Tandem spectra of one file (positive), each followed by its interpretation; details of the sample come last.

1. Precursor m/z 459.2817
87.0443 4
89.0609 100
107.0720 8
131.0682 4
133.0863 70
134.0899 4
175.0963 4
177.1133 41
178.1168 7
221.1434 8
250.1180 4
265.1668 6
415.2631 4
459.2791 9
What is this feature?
[M+H]+ of C20H42O11; best candidate, uncertain: decaethylene glycol, OCCOCCOCCOCCOCCOCCOCCOCCOCCOCCO. Class: Organooxygen compounds. It comes off at 145 s.
Peaks: 87.0443 C4H7O2+ | 89.0609 C4H9O2+ | 133.0863 C6H13O3+ | 175.0963 C8H15O4+ | 177.1133 C8H17O4+ | 265.1668 C12H25O6+ | 459.2791 precursor
Ranked candidates for C20H42O11 [M+H]+: decaethylene glycol, OCCOCCOCCOCCOCCOCCOCCOCCOCCOCCO 0.50 | not listed 0.50

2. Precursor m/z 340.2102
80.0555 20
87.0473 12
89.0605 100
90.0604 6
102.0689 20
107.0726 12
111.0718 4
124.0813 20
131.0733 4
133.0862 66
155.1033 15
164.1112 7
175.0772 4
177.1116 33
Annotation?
Fragments with one fitting formula: 89.0605 C4H9O2+. Formula candidates: C18H30NO5+, score 0.11. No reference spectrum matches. It comes off at 157 s.

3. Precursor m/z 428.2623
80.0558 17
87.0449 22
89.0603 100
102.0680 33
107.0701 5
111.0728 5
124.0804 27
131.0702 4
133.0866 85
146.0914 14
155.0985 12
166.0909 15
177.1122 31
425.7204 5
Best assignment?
Best ion formula, uncertain: C22H38NO7+. The call may need more than this one scan. It comes off at 162 s.
Peaks: 87.0449 C4H7O2+ | 89.0603 C4H9O2+ | 107.0701 C4H11O3+ | 131.0702 C6H11O3+ | 133.0866 C6H13O3+ | 177.1122 C8H17O4+

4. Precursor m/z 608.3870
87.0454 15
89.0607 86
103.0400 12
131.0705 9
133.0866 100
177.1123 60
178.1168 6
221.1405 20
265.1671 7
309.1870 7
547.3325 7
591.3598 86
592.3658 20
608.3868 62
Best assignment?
[M+NH4]+ of C26H54O14; best candidate, uncertain: HO-PEG13-OH, OCCOCCOCCOCCOCCOCCOCCOCCOCCOCCOCCOCCOCCO. It comes off at 155 s.
Peaks: 87.0454 C4H7O2+ | 89.0607 C4H9O2+ | 103.0400 C4H7O3+ | 131.0705 C6H11O3+ | 133.0866 C6H13O3+ | 177.1123 C8H17O4+ | 221.1405 C10H21O5+ | 265.1671 C12H25O6+ | 309.1870 C21H25O2+ | 547.3325 C24H51O13+ (loss of C2H7NO) | 591.3598 C26H55O14+ (loss of NH3) | 608.3868 precursor
Ranked candidates for C26H54O14 [M+NH4]+: HO-PEG13-OH, OCCOCCOCCOCCOCCOCCOCCOCCOCCOCCOCCOCCOCCO 0.64 | not listed 0.36

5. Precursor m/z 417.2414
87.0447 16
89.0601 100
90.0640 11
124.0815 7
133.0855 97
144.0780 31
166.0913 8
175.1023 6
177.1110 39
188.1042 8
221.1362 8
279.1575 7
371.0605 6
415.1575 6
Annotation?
Reads as magnesium adduct ion (MgC13H37N4O9+). It comes off at 162 s.

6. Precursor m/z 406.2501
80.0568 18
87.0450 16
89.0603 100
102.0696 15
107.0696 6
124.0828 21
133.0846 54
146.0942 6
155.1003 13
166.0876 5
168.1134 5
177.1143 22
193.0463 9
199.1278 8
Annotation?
Fragments with one fitting formula: 107.0696 C4H11O3+, 89.0603 C4H9O2+, 87.0450 C4H7O2+. No confident formula. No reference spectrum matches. It comes off at 162 s.

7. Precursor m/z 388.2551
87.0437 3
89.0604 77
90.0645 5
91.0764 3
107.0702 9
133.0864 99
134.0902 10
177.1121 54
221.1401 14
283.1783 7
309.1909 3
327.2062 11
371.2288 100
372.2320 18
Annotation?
Likely Octaethylene glycol, OCCOCCOCCOCCOCCOCCOCCOCCO (C16H34O9, [M+NH4]+). It comes off at 141 s.
Peaks: 89.0604 C4H9O2+ | 107.0702 C4H11O3+ | 133.0864 C6H13O3+ | 177.1121 C8H17O4+ | 371.2288 C16H35O9+ (loss of NH3)
Ranked candidates for C16H34O9 [M+NH4]+: Octaethylene glycol, OCCOCCOCCOCCOCCOCCOCCOCCO 0.89 | not listed 0.11

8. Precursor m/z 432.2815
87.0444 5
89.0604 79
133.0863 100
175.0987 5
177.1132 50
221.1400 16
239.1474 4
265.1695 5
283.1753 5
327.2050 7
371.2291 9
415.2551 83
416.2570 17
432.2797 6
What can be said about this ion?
[M+NH4]+ of C18H38O10; best candidate, uncertain: Nonaethylene glycol, OCCOCCOCCOCCOCCOCCOCCOCCOCCO. It comes off at 146 s.
Peaks: 87.0444 C4H7O2+ | 89.0604 C4H9O2+ | 133.0863 C6H13O3+ | 177.1132 C8H17O4+ | 221.1400 C10H21O5+ | 283.1753 C12H27O7+ | 371.2291 C16H35O9+ (loss of C2H7NO) | 415.2551 C18H39O10+ (loss of NH3) | 432.2797 precursor
Ranked candidates for C18H38O10 [M+NH4]+: Nonaethylene glycol, OCCOCCOCCOCCOCCOCCOCCOCCOCCO 0.57 | not listed 0.43

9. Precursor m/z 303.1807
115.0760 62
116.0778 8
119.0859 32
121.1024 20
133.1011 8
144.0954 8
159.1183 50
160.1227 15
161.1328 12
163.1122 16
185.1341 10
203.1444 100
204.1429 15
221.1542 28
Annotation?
Ion C15H27O6+, likely [M+H]+ of C15H26O6; structure open. It comes off at 154 s.
Peaks: 115.0760 C6H11O2+ | 119.0859 C9H11+ | 121.1024 C9H13+ | 133.1011 C10H13+ | 159.1183 C12H15+ | 161.1328 C12H17+ | 163.1122 C11H15O+ | 185.1341 C14H17+ | 203.1444 C14H19O+ | 221.1542 C14H21O2+ (loss of CH6O4)

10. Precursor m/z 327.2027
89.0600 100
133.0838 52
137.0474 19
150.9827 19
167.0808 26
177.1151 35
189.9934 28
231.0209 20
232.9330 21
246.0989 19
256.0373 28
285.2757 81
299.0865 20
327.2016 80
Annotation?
[M+H]+ of C14H30O8; probably heptaethylene glycol, OCCOCCOCCOCCOCCOCCOCCO or a near isomer. Some main peaks are unassigned, so the spectrum may be mixed. It comes off at 134 s.

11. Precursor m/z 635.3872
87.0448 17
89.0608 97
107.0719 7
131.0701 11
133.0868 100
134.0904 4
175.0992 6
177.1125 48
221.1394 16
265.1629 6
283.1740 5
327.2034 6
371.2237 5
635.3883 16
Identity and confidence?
Likely HO-PEG14-OH, OCCOCCOCCOCCOCCOCCOCCOCCOCCOCCOCCOCCOCCOCCO (C28H58O15, [M+H]+). It comes off at 156 s.
Peaks: 87.0448 C4H7O2+ | 89.0608 C4H9O2+ | 131.0701 C6H11O3+ | 133.0868 C6H13O3+ | 177.1125 C8H17O4+ | 221.1394 C10H21O5+ | 283.1740 C12H27O7+ | 327.2034 C14H31O8+ | 635.3883 precursor
Ranked candidates for C28H58O15 [M+H]+: HO-PEG14-OH, OCCOCCOCCOCCOCCOCCOCCOCCOCCOCCOCCOCCOCCOCCO 0.80 | not listed 0.20

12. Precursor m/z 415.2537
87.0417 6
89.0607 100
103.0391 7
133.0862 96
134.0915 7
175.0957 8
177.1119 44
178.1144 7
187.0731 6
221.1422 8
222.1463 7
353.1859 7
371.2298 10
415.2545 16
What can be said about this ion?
[M+H]+ of C18H38O10; best candidate, uncertain: Nonaethylene glycol, OCCOCCOCCOCCOCCOCCOCCOCCOCCO. It comes off at 144 s.
Peaks: 89.0607 C4H9O2+ | 103.0391 C4H7O3+ | 133.0862 C6H13O3+ | 175.0957 C8H15O4+ | 177.1119 C8H17O4+ | 371.2298 C16H35O9+ (loss of C2H4O) | 415.2545 precursor
Ranked candidates for C18H38O10 [M+H]+: Nonaethylene glycol, OCCOCCOCCOCCOCCOCCOCCOCCOCCO 0.54 | not listed 0.46

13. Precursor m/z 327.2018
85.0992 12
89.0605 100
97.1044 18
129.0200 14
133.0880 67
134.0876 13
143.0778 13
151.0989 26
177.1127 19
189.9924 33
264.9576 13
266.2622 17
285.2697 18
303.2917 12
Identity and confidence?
[M+H]+ of C14H30O8; probably heptaethylene glycol, OCCOCCOCCOCCOCCOCCOCCO or a near isomer. Some main peaks are unassigned, so the spectrum may be mixed. It comes off at 135 s.

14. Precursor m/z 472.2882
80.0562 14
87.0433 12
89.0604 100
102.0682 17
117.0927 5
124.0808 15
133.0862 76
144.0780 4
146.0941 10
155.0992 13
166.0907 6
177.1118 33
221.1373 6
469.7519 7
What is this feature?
Fragments with one fitting formula: 89.0604 C4H9O2+, 87.0433 C4H7O2+. No confident formula. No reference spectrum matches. It comes off at 164 s.

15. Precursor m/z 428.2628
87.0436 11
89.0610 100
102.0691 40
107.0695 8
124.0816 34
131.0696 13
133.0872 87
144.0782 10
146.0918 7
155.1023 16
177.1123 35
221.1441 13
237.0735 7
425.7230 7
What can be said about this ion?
Best ion formula, uncertain: C22H38NO7+. The call may need more than this one scan. It comes off at 163 s.
Peaks: 87.0436 C4H7O2+ | 89.0610 C4H9O2+ | 107.0695 C4H11O3+ | 131.0696 C6H11O3+ | 133.0872 C6H13O3+ | 177.1123 C8H17O4+

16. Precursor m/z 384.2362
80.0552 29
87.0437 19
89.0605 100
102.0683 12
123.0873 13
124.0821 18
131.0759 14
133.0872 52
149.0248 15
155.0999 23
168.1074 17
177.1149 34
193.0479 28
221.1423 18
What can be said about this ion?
Fragments with one fitting formula: 89.0605 C4H9O2+, 87.0437 C4H7O2+. No confident formula. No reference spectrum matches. It comes off at 161 s.

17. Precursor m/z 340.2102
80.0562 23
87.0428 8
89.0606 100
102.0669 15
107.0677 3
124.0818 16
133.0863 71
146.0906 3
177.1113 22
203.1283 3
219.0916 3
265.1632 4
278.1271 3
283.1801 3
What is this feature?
Fragments with one fitting formula: 89.0606 C4H9O2+. Formula candidates: C18H30NO5+, score 0.10. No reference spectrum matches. It comes off at 158 s.

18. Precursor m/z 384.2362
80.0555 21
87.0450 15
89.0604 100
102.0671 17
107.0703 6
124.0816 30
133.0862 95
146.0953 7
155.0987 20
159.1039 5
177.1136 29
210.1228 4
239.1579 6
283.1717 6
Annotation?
Fragments with one fitting formula: 107.0703 C4H11O3+, 89.0604 C4H9O2+, 87.0450 C4H7O2+. No confident formula. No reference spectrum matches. It comes off at 160 s.

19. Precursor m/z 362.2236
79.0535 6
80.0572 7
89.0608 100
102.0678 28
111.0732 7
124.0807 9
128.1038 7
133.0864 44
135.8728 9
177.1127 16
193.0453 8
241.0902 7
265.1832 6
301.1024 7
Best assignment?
Fragments with one fitting formula: 89.0608 C4H9O2+. No confident formula. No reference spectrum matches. It comes off at 161 s.

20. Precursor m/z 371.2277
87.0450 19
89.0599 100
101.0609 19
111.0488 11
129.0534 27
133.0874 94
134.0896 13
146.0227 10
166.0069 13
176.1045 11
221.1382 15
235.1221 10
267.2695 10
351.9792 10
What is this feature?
Best ion formula, uncertain: C16H35O9+. It comes off at 140 s.
Peaks: 87.0450 C4H7O2+ | 89.0599 C4H9O2+ | 101.0609 C5H9O2+ | 133.0874 C6H13O3+ | 221.1382 C10H21O5+

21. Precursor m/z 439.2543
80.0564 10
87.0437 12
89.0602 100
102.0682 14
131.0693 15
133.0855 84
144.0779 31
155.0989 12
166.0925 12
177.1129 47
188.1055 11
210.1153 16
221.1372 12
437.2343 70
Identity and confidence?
Fragments with one fitting formula: 89.0602 C4H9O2+, 87.0437 C4H7O2+. No confident formula. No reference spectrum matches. It comes off at 163 s.

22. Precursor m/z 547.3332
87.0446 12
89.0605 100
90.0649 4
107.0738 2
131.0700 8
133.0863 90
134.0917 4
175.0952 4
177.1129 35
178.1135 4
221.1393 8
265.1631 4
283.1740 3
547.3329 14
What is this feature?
Likely dodecaethylene glycol, OCCOCCOCCOCCOCCOCCOCCOCCOCCOCCOCCOCCO (C24H50O13, [M+H]+). It comes off at 152 s.
Peaks: 87.0446 C4H7O2+ | 89.0605 C4H9O2+ | 131.0700 C6H11O3+ | 133.0863 C6H13O3+ | 177.1129 C8H17O4+ | 221.1393 C10H21O5+ | 547.3329 precursor
Ranked candidates for C24H50O13 [M+H]+: dodecaethylene glycol, OCCOCCOCCOCCOCCOCCOCCOCCOCCOCCOCCOCCO 0.71 | not listed 0.29

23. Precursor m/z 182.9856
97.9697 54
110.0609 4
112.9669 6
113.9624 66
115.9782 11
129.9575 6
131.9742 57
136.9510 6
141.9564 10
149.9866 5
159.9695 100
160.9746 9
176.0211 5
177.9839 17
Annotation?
Likely inorganic or metal-containing ion. It comes off at 133 s.

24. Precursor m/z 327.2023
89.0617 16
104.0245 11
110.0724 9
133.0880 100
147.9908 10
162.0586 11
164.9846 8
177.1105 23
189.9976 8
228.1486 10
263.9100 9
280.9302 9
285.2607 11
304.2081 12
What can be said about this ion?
Best ion formula, uncertain: C14H31O8+. Some main peaks are unassigned, so the spectrum may be mixed. It comes off at 133 s.

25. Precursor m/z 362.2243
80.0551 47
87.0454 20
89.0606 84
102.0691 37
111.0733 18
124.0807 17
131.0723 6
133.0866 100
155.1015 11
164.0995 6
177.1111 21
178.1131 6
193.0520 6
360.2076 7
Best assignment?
Fragments with one fitting formula: 89.0606 C4H9O2+, 87.0454 C4H7O2+. No confident formula. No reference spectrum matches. It comes off at 160 s.

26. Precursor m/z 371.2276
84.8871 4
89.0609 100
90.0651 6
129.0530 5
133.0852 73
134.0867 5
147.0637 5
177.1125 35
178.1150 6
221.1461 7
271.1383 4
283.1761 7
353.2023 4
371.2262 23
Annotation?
Best ion formula, uncertain: C16H35O9+. A better scan would help confirm this. It comes off at 141 s.
Peaks: 89.0609 C4H9O2+ | 133.0852 C6H13O3+ | 177.1125 C8H17O4+ | 283.1761 C12H27O7+ (loss of C4H8O2) | 371.2262 precursor

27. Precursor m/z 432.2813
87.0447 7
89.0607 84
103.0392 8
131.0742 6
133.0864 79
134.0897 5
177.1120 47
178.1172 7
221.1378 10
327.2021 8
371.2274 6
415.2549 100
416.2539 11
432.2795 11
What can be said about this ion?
[M+NH4]+ of C18H38O10; best candidate, uncertain: Nonaethylene glycol, OCCOCCOCCOCCOCCOCCOCCOCCOCCO. It comes off at 148 s.
Peaks: 87.0447 C4H7O2+ | 89.0607 C4H9O2+ | 103.0392 C4H7O3+ | 133.0864 C6H13O3+ | 177.1120 C8H17O4+ | 221.1378 C10H21O5+ | 327.2021 C14H31O8+ | 371.2274 C16H35O9+ (loss of C2H7NO) | 415.2549 C18H39O10+ (loss of NH3) | 432.2795 precursor
Ranked candidates for C18H38O10 [M+NH4]+: Nonaethylene glycol, OCCOCCOCCOCCOCCOCCOCCOCCOCCO 0.57 | not listed 0.43

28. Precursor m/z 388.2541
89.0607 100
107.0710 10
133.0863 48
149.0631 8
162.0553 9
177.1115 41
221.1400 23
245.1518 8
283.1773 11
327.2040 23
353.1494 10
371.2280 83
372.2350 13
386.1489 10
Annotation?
Likely Octaethylene glycol, OCCOCCOCCOCCOCCOCCOCCOCCO (C16H34O9, [M+NH4]+). It comes off at 140 s.
Peaks: 89.0607 C4H9O2+ | 107.0710 C4H11O3+ | 133.0863 C6H13O3+ | 162.0553 C9H8NO2+ | 177.1115 C8H17O4+ | 283.1773 C12H27O7+ | 327.2040 C14H31O8+ (loss of C2H7NO) | 371.2280 C16H35O9+ (loss of NH3)
Ranked candidates for C16H34O9 [M+NH4]+: Octaethylene glycol, OCCOCCOCCOCCOCCOCCOCCOCCO 0.87 | not listed 0.13

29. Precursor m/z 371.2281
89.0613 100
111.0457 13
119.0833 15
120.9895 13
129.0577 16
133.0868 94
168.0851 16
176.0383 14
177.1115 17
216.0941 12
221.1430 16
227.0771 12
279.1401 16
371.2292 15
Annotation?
Best ion formula, uncertain: C16H35O9+. Some main peaks are unassigned, so the spectrum may be mixed. It comes off at 137 s.

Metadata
Source: Homo sapiens
Acquired on: maXis
Preparation in this study: Fecal extracts analysed by untargeted LC-MS/MS on a Bruker maXis qTOF mass spectrometer.
This injection: plant types per week: fewer than 5; material: feces; method: maXis qTOF LC-MS/MS
Study: Feature-Based Molecular Networking Workshop - American Gut subset with metadata for plant consumption
